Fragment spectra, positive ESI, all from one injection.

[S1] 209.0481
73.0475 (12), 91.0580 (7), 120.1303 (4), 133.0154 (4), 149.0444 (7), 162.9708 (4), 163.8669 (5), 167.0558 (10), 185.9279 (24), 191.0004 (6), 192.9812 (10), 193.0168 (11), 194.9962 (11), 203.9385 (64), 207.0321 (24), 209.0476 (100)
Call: Likely inorganic or metal-containing ion. This scan alone may not settle the call. RT = 3.0 min

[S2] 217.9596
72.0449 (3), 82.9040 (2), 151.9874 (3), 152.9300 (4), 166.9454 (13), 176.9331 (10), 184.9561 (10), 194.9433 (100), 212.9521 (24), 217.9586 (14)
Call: Likely inorganic or metal-containing ion. RT = 3.0 min

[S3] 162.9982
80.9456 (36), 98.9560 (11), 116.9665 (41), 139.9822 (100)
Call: Likely inorganic or metal-containing ion. RT = 3.0 min

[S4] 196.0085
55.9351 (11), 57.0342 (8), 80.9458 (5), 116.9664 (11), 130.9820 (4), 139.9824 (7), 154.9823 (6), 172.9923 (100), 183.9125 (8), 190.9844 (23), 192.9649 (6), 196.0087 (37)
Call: Likely inorganic or metal-containing ion. RT = 3.0 min

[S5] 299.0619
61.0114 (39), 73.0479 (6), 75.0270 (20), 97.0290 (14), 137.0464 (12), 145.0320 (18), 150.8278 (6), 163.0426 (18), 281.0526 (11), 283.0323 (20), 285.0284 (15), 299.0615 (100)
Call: Losses from the precursor: H2O to 281.0526. By mass alone: 137.0464 C5H5N4O+, 97.0290 C5H5O2+. No confident formula. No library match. RT = 3.1 min

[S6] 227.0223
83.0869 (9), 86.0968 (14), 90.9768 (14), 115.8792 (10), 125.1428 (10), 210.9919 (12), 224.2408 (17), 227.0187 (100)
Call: Likely inorganic or metal-containing ion. This scan alone may not settle the call. RT = 3.1 min

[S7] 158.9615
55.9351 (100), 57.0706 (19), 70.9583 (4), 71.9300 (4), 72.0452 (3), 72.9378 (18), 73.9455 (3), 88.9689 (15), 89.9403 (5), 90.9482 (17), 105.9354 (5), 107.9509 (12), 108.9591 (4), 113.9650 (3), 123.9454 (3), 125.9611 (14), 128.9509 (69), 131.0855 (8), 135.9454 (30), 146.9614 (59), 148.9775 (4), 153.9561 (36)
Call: Likely inorganic or metal-containing ion. RT = 3.1 min

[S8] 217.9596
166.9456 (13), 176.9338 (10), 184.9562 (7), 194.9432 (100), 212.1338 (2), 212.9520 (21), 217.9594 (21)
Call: Likely inorganic or metal-containing ion. RT = 3.1 min

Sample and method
Study organism: Cyanobacteria
Mass spectrometer: Q Exactive HF
Preparation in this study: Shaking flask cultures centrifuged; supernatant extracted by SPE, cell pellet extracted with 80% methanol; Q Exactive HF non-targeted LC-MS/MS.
Material: cell pellet
Setting: shaking flask culture
Extract: 80% methanol
Study: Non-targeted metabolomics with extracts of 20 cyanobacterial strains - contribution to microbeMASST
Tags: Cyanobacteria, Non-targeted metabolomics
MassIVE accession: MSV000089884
